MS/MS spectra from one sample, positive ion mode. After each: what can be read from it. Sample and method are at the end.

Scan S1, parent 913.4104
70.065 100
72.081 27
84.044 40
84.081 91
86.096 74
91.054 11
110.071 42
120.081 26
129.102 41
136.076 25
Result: Fragments with one fitting formula: 136.076 C8H10NO+, 129.102 C6H13N2O+, 120.081 C8H10N+, 110.071 C5H8N3+, 91.054 C7H7+, 86.096 C5H12N+, 84.081 C5H10N+, 84.044 C4H6NO+, 72.081 C4H10N+, 70.065 C4H8N+. Retention time: 6.0 min.

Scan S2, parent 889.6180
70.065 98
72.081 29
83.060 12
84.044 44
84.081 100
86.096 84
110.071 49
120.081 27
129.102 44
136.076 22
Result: Fragments with one fitting formula: 136.076 C8H10NO+, 129.102 C6H13N2O+, 120.081 C8H10N+, 110.071 C5H8N3+, 86.096 C5H12N+, 84.081 C5H10N+, 84.044 C4H6NO+, 83.060 C4H7N2+, 72.081 C4H10N+, 70.065 C4H8N+. Retention time: 6.1 min.

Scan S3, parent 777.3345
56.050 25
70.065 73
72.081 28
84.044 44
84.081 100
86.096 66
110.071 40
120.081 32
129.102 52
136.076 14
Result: Fragments with one fitting formula: 136.076 C8H10NO+, 129.102 C6H13N2O+, 120.081 C8H10N+, 110.071 C5H8N3+, 86.096 C5H12N+, 84.081 C5H10N+, 84.044 C4H6NO+, 72.081 C4H10N+, 70.065 C4H8N+, 56.050 C3H6N+. Retention time: 6.2 min.

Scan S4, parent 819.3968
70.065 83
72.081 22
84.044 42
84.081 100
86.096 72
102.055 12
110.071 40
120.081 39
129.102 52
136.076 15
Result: Fragments with one fitting formula: 136.076 C8H10NO+, 129.102 C6H13N2O+, 120.081 C8H10N+, 110.071 C5H8N3+, 102.055 C4H8NO2+, 86.096 C5H12N+, 84.081 C5H10N+, 84.044 C4H6NO+, 72.081 C4H10N+, 70.065 C4H8N+. Retention time: 6.2 min.

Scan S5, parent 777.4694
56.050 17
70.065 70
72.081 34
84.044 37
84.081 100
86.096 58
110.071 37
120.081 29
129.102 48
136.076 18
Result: Fragments with one fitting formula: 136.076 C8H10NO+, 129.102 C6H13N2O+, 120.081 C8H10N+, 110.071 C5H8N3+, 86.096 C5H12N+, 84.081 C5H10N+, 84.044 C4H6NO+, 72.081 C4H10N+, 70.065 C4H8N+, 56.050 C3H6N+. Retention time: 6.2 min.

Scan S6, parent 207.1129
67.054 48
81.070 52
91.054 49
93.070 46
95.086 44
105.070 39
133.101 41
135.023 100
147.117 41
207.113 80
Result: Ion formula probably C11H15N2O2+. The call may need more than this one scan. (p = 0.65). Retention time: 7.4 min.
Peak formulas, by exact mass: m/z 67.054 C5H7+; m/z 81.070 C6H9+; m/z 91.054 C7H7+; m/z 93.070 C7H9+; m/z 95.086 C7H11+; m/z 105.070 C8H9+; m/z 133.101 C10H13+ (CH2N2O2 lost); m/z 207.113 C11H15N2O2+ precursor

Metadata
Sample origin: Mus musculus
Mass spectrometer: Q Exactive
Preparation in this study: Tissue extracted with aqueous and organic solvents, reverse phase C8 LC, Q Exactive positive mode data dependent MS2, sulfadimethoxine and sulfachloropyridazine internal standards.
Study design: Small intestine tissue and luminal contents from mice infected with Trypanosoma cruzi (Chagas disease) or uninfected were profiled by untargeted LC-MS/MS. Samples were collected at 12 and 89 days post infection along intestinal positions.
Material: small intestine tissue
Time: 12 days post infection
Health: healthy
Distance from anus: 50 cm
Treatment: uninfected control
Setting: duodenum
Method: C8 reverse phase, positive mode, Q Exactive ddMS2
Study: Mice GIMap Small-Intestine Positive
Accession: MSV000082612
